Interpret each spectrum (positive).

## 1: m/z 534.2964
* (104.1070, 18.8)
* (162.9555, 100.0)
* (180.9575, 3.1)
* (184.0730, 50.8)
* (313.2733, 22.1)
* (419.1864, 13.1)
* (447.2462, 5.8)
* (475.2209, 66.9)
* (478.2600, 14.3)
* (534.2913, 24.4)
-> Tentatively the lipid LPC 16:0 (C24H50NO7P, [M+K]+). Retention time: 16.1 min.
Peak assignments: 104.1070 C5H14NO+; 162.9555 C2H5KO4P+; 313.2733 C19H37O3+; 475.2209 C21H41KO7P+ (loss of C3H9N); 534.2913 C24H50KNO7P+ (precursor)

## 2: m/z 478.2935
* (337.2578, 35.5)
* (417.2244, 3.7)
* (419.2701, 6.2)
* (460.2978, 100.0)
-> Tentative composition C23H45NO7P+. Some main peaks are unassigned, so the spectrum may be mixed. Retention time: 16.3 min.

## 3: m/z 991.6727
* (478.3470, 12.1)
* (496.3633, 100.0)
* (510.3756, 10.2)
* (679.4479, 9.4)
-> Tentatively the lipid LPC 16:0 or its isomer PC O-16:0 (C24H50NO7P, [2M+H]+). Another ion of the same compound would help confirm this. Retention time: 16.3 min.
Peak assignments: 478.3470 C35H44N+; 496.3633 C28H50NO6+

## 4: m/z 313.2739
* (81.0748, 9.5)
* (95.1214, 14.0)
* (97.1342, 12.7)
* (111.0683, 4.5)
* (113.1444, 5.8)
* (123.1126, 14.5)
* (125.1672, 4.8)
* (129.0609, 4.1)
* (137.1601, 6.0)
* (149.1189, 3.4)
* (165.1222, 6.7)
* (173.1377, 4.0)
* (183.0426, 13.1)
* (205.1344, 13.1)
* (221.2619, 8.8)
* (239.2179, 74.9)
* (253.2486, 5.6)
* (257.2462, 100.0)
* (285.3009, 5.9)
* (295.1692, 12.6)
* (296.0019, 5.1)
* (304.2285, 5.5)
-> Ion formula C19H37O3+; adduct and structure open. Retention time: 16.7 min.

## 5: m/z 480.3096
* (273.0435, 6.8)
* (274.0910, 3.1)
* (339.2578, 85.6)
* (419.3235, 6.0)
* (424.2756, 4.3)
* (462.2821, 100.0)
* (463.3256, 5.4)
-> Ion formula C23H47NO7P+; adduct and structure open. A better scan would help confirm this. Some main peaks are unassigned, so the spectrum may be mixed. Retention time: 16.8 min.

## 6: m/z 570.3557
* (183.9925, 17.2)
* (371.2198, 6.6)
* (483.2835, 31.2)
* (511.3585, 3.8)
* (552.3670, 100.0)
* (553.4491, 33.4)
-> Ion formula C30H53NO7P+; adduct and structure open. A better scan would help confirm this. Some main peaks are unassigned, so the spectrum may be mixed. Retention time: 16.9 min.

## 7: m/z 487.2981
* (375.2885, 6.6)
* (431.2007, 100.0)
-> Ion formula C29H44O4P+; adduct and structure open. A better scan would help confirm this. Some main peaks are unassigned, so the spectrum may be mixed. Retention time: 17.0 min.

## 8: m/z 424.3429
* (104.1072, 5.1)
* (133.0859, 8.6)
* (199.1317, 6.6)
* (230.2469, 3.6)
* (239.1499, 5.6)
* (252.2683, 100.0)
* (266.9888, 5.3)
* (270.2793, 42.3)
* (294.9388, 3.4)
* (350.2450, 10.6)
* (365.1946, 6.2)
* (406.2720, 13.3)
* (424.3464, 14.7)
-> Tentative formulas, best first: C25H46NO4+, score 0.69. If right, neutral C25H45NO4, [M+H]+. Under C25H46NO4+: assigned ions: 270.2793 C17H36NO+, 252.2683 C17H34N+, 104.1072 C5H14NO+. Retention time: 17.0 min.

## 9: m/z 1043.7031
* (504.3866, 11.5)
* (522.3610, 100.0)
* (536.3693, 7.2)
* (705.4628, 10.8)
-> Tentative composition C52H105N2O14P2+. Some main peaks are unassigned, so the spectrum may be mixed. Retention time: 17.2 min.

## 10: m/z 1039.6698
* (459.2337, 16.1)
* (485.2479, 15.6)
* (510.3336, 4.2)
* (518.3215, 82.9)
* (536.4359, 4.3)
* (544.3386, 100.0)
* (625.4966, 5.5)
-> Tentative composition C52H101N2O14P2+. Likely class: Glycerophospholipids. Another ion of the same compound would help confirm this. Retention time: 17.3 min.
Peak assignments: 510.3336 C28H49NO5P+

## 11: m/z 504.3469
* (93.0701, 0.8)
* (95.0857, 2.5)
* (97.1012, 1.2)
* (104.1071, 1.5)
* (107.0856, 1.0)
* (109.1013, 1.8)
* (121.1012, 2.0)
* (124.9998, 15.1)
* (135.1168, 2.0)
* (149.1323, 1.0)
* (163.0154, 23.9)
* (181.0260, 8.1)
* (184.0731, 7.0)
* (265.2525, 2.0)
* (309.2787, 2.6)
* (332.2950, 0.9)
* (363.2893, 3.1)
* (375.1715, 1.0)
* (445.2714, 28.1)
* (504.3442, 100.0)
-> Likely the lipid LPC O-18:3 (C26H50NO6P, [M+H]+). Retention time: 17.5 min.
Peak assignments: 95.0857 C7H11+; 97.1012 C7H13+; 104.1071 C5H14NO+; 109.1013 C8H13+; 121.1012 C9H13+; 124.9998 C2H6O4P+; 135.1168 C10H15+; 163.0154 C5H8O4P+; 181.0260 C5H10O5P+; 184.0731 C5H15NO4P+; 265.2525 C18H33O+; 309.2787 C20H37O2+; 363.2893 C23H39O3+; 445.2714 C23H42O6P+ (loss of C3H9N); 504.3442 C26H51NO6P+ (precursor)

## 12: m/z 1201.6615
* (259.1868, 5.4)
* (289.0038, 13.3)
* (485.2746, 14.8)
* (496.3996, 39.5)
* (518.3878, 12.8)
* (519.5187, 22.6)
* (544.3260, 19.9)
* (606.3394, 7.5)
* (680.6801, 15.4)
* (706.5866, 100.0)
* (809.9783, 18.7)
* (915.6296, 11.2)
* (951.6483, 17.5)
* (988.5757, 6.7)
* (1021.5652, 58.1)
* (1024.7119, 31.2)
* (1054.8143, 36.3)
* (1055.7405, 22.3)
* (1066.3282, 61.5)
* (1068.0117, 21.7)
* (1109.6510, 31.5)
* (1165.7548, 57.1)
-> Tentative composition C54H107O24P2+. Another ion of the same compound would help confirm this. Retention time: 17.6 min.

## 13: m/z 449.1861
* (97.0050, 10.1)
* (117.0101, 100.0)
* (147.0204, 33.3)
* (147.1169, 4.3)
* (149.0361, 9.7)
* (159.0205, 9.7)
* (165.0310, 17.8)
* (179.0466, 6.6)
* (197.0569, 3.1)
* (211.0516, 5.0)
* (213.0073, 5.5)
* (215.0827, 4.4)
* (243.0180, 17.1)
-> Tentative composition C20H35O7P2+. Retention time: 17.6 min.
Peak assignments: 97.0050 CH6O3P+; 147.0204 C5H8O3P+; 147.1169 C11H15+; 149.0361 C5H10O3P+; 159.0205 C6H8O3P+; 165.0310 C5H10O4P+; 179.0466 C6H12O4P+; 211.0516 C10H12O3P+; 213.0073 C5H11O5P2+; 215.0827 C10H16O3P+; 243.0180 C6H13O6P2+

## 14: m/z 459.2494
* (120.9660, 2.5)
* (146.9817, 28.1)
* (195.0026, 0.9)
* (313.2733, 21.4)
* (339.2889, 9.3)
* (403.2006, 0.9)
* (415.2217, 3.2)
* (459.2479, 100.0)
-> Tentatively C=COP(=O)(O)OCC(O)COC(=O)CCCCCCCCCCCCCCC or a related isomer (C21H41O7P, [M+Na]+). Likely class: Glycerophospholipids. Retention time: 17.8 min.
Peak assignments: 146.9817 C2H5NaO4P+; 313.2733 C19H37O3+; 415.2217 C19H37NaO6P+ (loss of C2H4O); 459.2479 C21H41NaO7P+ (precursor)
Ranked candidates for C21H41O7P [M+Na]+: C=COP(=O)(O)OCC(O)COC(=O)CCCCCCCCCCCCCCC (25%); CCCCCCCCCCCCCCCC(=O)OCC(O)COP1(=O)OCCO1 (in silico) (10%); something else (65%)

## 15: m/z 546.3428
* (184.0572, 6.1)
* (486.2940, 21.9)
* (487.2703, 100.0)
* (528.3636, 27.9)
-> Losses from the precursor: C3H9N to 487.2703. Tentative formulas, best first: C31H48NO7+, score 0.20. Retention time: 18.1 min.

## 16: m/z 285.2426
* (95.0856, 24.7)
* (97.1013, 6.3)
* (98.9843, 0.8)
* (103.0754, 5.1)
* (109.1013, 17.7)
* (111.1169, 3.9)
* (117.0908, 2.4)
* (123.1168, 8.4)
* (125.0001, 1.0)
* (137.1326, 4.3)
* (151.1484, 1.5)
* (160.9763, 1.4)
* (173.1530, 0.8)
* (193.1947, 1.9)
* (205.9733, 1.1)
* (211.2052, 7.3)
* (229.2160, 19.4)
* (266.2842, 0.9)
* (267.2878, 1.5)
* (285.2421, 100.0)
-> Tentatively the lipid MG 14:0 (C17H34O4, [M+H-H2O]+). Retention time: 18.3 min.
Peak assignments: 95.0856 C7H11+; 97.1013 C7H13+; 103.0754 C5H11O2+; 109.1013 C8H13+; 111.1169 C8H15+; 117.0908 C6H13O2+; 123.1168 C9H15+; 137.1326 C10H17+; 151.1484 C11H19+; 193.1947 C14H25+ (loss of C3H8O3); 211.2052 C14H27O+ (loss of C3H6O2); 229.2160 C14H29O2+ (loss of C3H4O); 285.2421 C17H33O3+ (precursor)

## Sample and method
Species: Homo sapiens
MS platform: LTQ Orbitrap Velos
Treatment: mock infection
Material: cultured lung cells, lipid extract
Time: 36 h
Method: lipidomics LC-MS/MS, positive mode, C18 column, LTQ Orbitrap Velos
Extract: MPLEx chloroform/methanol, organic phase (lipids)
Strain: Calu-3
Study: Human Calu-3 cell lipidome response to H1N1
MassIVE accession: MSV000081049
